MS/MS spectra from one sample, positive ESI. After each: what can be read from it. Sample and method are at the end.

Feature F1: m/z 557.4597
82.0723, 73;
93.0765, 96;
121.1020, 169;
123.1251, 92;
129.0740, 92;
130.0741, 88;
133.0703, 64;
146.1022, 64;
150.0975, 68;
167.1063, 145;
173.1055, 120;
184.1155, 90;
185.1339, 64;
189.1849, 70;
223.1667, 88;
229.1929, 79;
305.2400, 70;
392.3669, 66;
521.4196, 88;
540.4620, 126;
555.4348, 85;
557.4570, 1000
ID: Ion formula probably C36H61O4+. This scan alone may not settle the call. tR 7.4 min.

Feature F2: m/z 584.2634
125.0970, 32;
211.0860, 67 "C13H11N2O+";
211.1225, 31;
212.1263, 31;
213.0976, 31;
223.1494, 35;
225.1038, 52 "C13H18ClO+";
227.1187, 84 "C14H15N2O+";
239.1193, 40;
271.1043, 33;
271.1360, 37;
285.1214, 28;
286.1310, 314;
287.1361, 56;
288.1471, 61 "C13H23ClN3O2+";
299.1393, 1000 "C17H19N2O3+";
300.1411, 172;
301.1546, 203 "C17H21N2O3+";
302.1567, 44;
582.4153, 56;
582.5554, 29;
584.2626, 431 "precursor"
ID: Ion formula probably C30H39ClN5O5+. This scan alone may not settle the call. tR 7.4 min.

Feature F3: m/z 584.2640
107.0849, 103 "C8H11+";
109.1011, 172 "C8H13+";
119.0854, 148 "C9H11+";
133.1021, 125 "C10H13+";
159.1149, 92;
179.0867, 81;
182.1112, 74;
208.1259, 74;
211.0856, 79;
212.1306, 70;
221.1469, 92;
239.1181, 113 "C15H15N2O+";
271.1055, 81 "C9H20ClN2O5+";
271.1461, 177 "C15H24ClO2+";
286.1332, 139 "C19H16N3+";
299.1396, 1000;
300.1435, 230;
301.1519, 116;
492.3668, 87;
504.3656, 113;
505.3611, 76;
584.2646, 217 "precursor"
ID: Ion formula probably C30H39ClN5O5+. This scan alone may not settle the call. tR 7.4 min.

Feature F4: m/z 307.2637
81.0700, 177 "C6H9+";
83.0859, 33 "C6H11+";
95.0856, 196 "C7H11+";
109.1016, 165 "C8H13+";
123.1164, 127 "C9H15+";
137.1328, 71 "C10H17+";
149.1336, 33;
151.1471, 49;
163.1470, 36;
165.1270, 40 "C11H17O+";
173.1311, 38;
177.1301, 33;
177.1643, 41 "C13H21+";
187.1453, 46;
205.1566, 38;
237.1852, 46 "C15H25O2+";
243.2095, 114;
244.2145, 44;
251.1998, 34 "C16H27O2+";
261.2213, 286 "C18H29O+";
262.2257, 57;
307.2644, 1000 "precursor"
ID: Likely formula C20H34O2 ([M+H]+, ion C20H35O2+). Likely class: Fatty Acyls. tR 7.4 min.

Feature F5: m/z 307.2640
81.0700, 672 "C6H9+";
95.0849, 562 "C7H11+";
107.0903, 91;
109.1007, 351 "C8H13+";
121.1001, 170;
123.1162, 301 "C9H15+";
131.0839, 93;
135.1145, 87;
137.1300, 192;
149.1371, 87;
151.1466, 97;
163.1511, 163;
165.1669, 112;
177.1250, 91;
179.1501, 97;
187.1516, 84;
237.1936, 106;
243.2105, 305 "C18H27+";
244.2180, 110 "C18H28+•";
261.2218, 490 "C18H29O+";
262.2215, 94;
307.2625, 1000 "precursor"
ID: Ion formula C20H35O2+; adduct and structure open. This scan alone may not settle the call. tR 7.5 min.

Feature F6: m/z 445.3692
83.0876, 62;
121.0648, 65 "C8H9O+";
136.0881, 41;
137.0976, 108;
149.0981, 111;
161.0639, 44;
163.1148, 79;
164.0820, 74;
165.0903, 1000 "C10H13O2+";
166.0947, 77;
175.0752, 54 "C11H11O2+";
175.1050, 62;
177.0924, 68;
190.0980, 60;
191.1080, 85;
203.1049, 97;
205.1220, 104 "C13H17O2+";
231.1376, 104 "C15H19O2+";
301.2204, 63;
427.3584, 193 "C29H47O2+";
428.3651, 428 "C29H48O2+•";
429.3737, 99
ID: Likely formula C29H48O3 ([M+H]+, ion C29H49O3+). Likely class: Prenol lipids. tR 7.5 min.
Possible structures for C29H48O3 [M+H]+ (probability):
Cc1c(C)c2c(c(C)c1O)CC(=O)C(C)(CCCC(C)CCCC(C)CCCC(C)C)O2, p=0.17
Cc1c(C)c2c(c(C)c1O)CCC(C)(CCCC(C)CCCC(C)CCCC1(C)CO1)O2 (in silico), p=0.06
none of these, p=0.77

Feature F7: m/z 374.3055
83.0483, 46 "C5H7O+";
83.0832, 76;
92.0555, 38;
95.0829, 72;
97.0672, 35;
97.1061, 46;
108.0420, 29;
109.1004, 35 "C8H13+";
110.0609, 764 "C6H8NO+";
111.0639, 41;
136.0328, 38;
136.1243, 29;
138.0429, 35;
163.1486, 29;
247.1718, 28;
262.1857, 28;
265.2677, 63;
287.1457, 32;
288.2657, 48;
290.2135, 46;
319.2519, 43;
374.3034, 1000 "precursor"
ID: Likely formula C24H39NO2 ([M+H]+, ion C24H40NO2+). tR 7.5 min.

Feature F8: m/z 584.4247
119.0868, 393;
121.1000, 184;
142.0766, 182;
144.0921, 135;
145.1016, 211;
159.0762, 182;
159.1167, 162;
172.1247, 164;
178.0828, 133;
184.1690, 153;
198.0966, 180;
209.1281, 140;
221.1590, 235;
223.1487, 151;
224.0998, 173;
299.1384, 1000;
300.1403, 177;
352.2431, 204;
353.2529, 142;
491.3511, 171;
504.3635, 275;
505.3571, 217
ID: Fragments with one fitting formula: 159.1167 C12H15+, 159.0762 C6H11N2O3+, 145.1016 C11H13+. Formula: undetermined. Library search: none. tR 7.5 min.

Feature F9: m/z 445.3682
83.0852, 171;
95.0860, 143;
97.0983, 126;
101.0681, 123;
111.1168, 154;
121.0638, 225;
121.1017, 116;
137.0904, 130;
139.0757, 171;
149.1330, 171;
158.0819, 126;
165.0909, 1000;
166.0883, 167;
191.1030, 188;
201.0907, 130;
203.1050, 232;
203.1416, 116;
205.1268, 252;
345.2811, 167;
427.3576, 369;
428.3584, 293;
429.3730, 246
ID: Ion formula probably C29H49O3+. tR 7.5 min.

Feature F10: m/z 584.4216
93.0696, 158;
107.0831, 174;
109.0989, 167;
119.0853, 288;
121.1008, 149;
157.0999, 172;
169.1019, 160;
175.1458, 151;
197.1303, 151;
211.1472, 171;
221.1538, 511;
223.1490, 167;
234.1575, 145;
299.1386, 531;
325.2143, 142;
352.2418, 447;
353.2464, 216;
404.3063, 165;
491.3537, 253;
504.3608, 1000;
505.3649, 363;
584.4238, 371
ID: Fragments with one fitting formula: 169.1019 C13H13+, 121.1008 C9H13+, 119.0853 C9H11+, 93.0696 C7H9+. Formula: undetermined. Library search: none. tR 7.5 min.

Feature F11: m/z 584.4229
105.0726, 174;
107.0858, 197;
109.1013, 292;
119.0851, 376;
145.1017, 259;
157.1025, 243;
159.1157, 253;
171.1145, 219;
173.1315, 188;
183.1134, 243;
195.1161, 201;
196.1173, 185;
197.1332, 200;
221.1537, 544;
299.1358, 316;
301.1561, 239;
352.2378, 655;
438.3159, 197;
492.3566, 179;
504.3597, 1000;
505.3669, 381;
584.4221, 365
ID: Fragments with one fitting formula: 145.1017 C11H13+, 119.0851 C9H11+, 109.1013 C8H13+, 107.0858 C8H11+. Formula: undetermined. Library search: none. tR 7.5 min.

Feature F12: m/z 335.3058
121.0794, 72;
121.1048, 69;
122.0828, 229;
123.1163, 48 "C9H15+";
135.0933, 163;
138.0711, 51;
139.0856, 160 "C7H11N2O+";
147.0941, 75;
149.1091, 66;
150.1087, 75;
163.1231, 66 "C10H15N2+";
184.0252, 45;
207.1061, 57;
235.1082, 69;
263.2317, 66;
306.3043, 93;
317.2941, 672 "C21H37N2+";
317.3586, 60;
318.3105, 57;
335.3059, 1000 "precursor"
ID: Ion formula probably C21H39N2O+. tR 7.5 min.
Possible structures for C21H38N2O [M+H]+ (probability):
1-(1H-imidazol-2-yl)-2-tetradecylcyclobutan-1-ol, CCCCCCCCCCCCCCC1CCC1(O)c1ncc[nH]1, p=0.10
1-(1H-imidazol-5-yl)-2-tetradecylcyclobutan-1-ol, CCCCCCCCCCCCCCC1CCC1(O)c1cnc[nH]1, p=0.06
none of these, p=0.84

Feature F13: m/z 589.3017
151.0749, 15;
185.1067, 15;
199.1216, 21;
211.0860, 12;
212.0944, 12;
213.1020, 16;
213.1393, 23;
214.1450, 20;
227.1172, 28;
241.1322, 20;
242.1408, 27;
273.1593, 46 "C16H21N2O2+";
288.1466, 95;
289.1531, 12;
299.1387, 103 "C17H19N2O3+";
300.1431, 35;
301.1550, 1000 "C17H21N2O3+";
302.1579, 176;
303.1635, 20;
416.3658, 24;
587.2884, 56;
589.2995, 34 "precursor"
ID: [M+H]+ of C33H40N4O6; a weak lead is CCC1=C(C)C(=O)NC1=Cc1[nH]c(Cc2[nH]c(CC3=NC(=O)C(C)=C3CC)c(CCC(=O)O)c2C)c(C)c1CCC(=O)O or something close to it. Likely class: Tetrapyrroles and derivatives. tR 7.5 min.
Possible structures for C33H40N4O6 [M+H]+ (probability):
CCC1=C(C)C(=Cc2[nH]c(Cc3[nH]c(C=C4NC(=O)C(CC)=C4C)c(C)c3CCC(=O)O)c(CCC(=O)O)c2C)NC1=O, p=0.25
CCC1=C(C)C(=Cc2[nH]c(Cc3[nH]c(C=C4NC(=O)C(C)=C4CC)c(C)c3CCC(=O)O)c(CCC(=O)O)c2C)NC1=O, p=0.20
CCC1=C(C)C(=O)N=C1Cc1[nH]c(Cc2[nH]c(CC3=NC(=O)C(C)=C3CC)c(C)c2CCC(=O)O)c(CCC(=O)O)c1C, p=0.06
CCC1=C(C)C(=O)NC1=Cc1[nH]c(Cc2[nH]c(CC3=NC(=O)C(C)=C3CC)c(CCC(=O)O)c2C)c(C)c1CCC(=O)O, p=0.04
none of these, p=0.45

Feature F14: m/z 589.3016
151.0755, 14;
199.1221, 19;
211.0867, 14;
213.1025, 15;
213.1384, 21;
214.1465, 18;
227.1176, 22;
241.1328, 19;
242.1402, 16;
273.1232, 19;
273.1593, 46 "C16H21N2O2+";
288.1471, 76;
289.1519, 17;
299.1397, 103 "C17H19N2O3+";
300.1424, 27;
301.1544, 1000 "C17H21N2O3+";
302.1579, 161;
303.1609, 16;
416.3656, 63;
417.3705, 12;
587.2868, 50;
589.2958, 36 "precursor"
ID: [M+H]+ of C33H40N4O6; a weak lead is CCC1=C(C)C(=O)NC1=Cc1[nH]c(Cc2[nH]c(CC3=NC(=O)C(C)=C3CC)c(CCC(=O)O)c2C)c(C)c1CCC(=O)O or something close to it. Likely class: Tetrapyrroles and derivatives. tR 7.5 min.
Possible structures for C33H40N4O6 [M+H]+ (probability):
CCC1=C(C)C(=Cc2[nH]c(Cc3[nH]c(C=C4NC(=O)C(CC)=C4C)c(C)c3CCC(=O)O)c(CCC(=O)O)c2C)NC1=O, p=0.25
CCC1=C(C)C(=Cc2[nH]c(Cc3[nH]c(C=C4NC(=O)C(C)=C4CC)c(C)c3CCC(=O)O)c(CCC(=O)O)c2C)NC1=O, p=0.20
CCC1=C(C)C(=O)N=C1Cc1[nH]c(Cc2[nH]c(CC3=NC(=O)C(C)=C3CC)c(C)c2CCC(=O)O)c(CCC(=O)O)c1C, p=0.06
CCC1=C(C)C(=O)NC1=Cc1[nH]c(Cc2[nH]c(CC3=NC(=O)C(C)=C3CC)c(CCC(=O)O)c2C)c(C)c1CCC(=O)O, p=0.04
none of these, p=0.45

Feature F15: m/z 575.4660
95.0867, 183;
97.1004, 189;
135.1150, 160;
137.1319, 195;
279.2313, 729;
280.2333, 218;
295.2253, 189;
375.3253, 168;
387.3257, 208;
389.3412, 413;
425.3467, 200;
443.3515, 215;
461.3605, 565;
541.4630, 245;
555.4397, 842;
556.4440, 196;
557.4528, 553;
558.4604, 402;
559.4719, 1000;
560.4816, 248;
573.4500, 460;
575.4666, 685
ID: Ion formula probably C36H63O5+. This scan alone may not settle the call. tR 7.6 min.

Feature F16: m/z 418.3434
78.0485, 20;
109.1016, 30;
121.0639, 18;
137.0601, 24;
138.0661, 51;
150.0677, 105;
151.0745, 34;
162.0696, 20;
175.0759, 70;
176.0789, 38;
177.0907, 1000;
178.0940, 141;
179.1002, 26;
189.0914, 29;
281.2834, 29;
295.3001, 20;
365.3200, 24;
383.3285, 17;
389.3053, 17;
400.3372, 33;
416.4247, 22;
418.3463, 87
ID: Fragments with one fitting formula: 138.0661 C6H8N3O+. Formula candidates: C25H44N3O2+ (score 0.31, explains 67%). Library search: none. tR 7.6 min.

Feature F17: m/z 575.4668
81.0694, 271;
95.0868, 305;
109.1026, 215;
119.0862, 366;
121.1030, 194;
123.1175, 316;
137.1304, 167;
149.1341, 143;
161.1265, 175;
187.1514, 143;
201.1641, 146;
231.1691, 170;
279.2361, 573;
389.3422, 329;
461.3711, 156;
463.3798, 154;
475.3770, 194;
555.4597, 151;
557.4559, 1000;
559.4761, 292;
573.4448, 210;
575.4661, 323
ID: Ion formula probably C36H63O5+. tR 7.6 min.

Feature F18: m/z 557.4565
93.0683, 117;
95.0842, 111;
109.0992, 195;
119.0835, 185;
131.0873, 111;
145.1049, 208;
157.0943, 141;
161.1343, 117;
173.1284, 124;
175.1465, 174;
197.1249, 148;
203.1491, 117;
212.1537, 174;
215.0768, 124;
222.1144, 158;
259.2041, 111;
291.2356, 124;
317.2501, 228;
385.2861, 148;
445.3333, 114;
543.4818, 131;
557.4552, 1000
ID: Ion formula C36H61O4+; adduct and structure open. This scan alone may not settle the call. Some main peaks are unassigned, so the spectrum may be mixed. tR 7.7 min.

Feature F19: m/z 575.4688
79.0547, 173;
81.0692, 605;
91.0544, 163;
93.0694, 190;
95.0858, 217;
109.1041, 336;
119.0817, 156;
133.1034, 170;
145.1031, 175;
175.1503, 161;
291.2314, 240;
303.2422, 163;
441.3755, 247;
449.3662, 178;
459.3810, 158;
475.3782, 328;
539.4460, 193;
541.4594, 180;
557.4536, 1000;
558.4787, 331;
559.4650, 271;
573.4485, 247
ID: Ion formula probably C36H63O5+. tR 7.7 min.

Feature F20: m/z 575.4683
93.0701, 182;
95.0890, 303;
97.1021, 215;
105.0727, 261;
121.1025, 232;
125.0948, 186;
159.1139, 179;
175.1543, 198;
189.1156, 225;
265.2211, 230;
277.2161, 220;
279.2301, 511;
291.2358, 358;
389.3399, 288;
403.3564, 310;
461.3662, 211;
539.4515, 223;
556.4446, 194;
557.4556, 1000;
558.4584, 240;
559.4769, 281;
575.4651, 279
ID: Ion formula probably C36H63O5+. This scan alone may not settle the call. tR 7.7 min.

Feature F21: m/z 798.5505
95.0839, 47;
96.0967, 29;
120.1016, 32;
122.0713, 29;
160.0081, 28;
211.0931, 31;
215.1306, 32;
222.2500, 30;
240.2715, 39;
268.2555, 60;
294.2819, 99;
312.2887, 152 "C19H38NO2+";
409.2967, 27;
507.0632, 27;
520.5054, 153;
521.5101, 32;
536.5026, 45 "C34H66NO3+";
538.5217, 1000 "C34H68NO3+";
539.5239, 448;
540.5323, 44;
543.2888, 30;
798.5419, 33 "precursor"
ID: Likely the lipid PI-Cer 34:0;O3 (C40H80NO12P, [M+H]+). This scan alone may not settle the call. tR 7.7 min.

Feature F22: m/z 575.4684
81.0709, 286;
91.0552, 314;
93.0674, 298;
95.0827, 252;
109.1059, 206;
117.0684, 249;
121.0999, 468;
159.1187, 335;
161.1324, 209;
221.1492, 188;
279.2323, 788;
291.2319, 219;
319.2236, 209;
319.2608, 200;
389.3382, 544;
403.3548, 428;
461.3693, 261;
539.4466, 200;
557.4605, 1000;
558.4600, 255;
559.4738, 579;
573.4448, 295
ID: Ion formula probably C36H63O5+. tR 7.7 min.

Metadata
Source: Homo sapiens
Acquired on: maXis
Study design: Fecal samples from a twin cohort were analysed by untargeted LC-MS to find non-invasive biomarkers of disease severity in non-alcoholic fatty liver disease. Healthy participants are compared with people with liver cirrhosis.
Clinical group: healthy
Material: feces
Extract: methanol-water (1:1)
Method: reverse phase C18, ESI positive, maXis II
Project: twin study
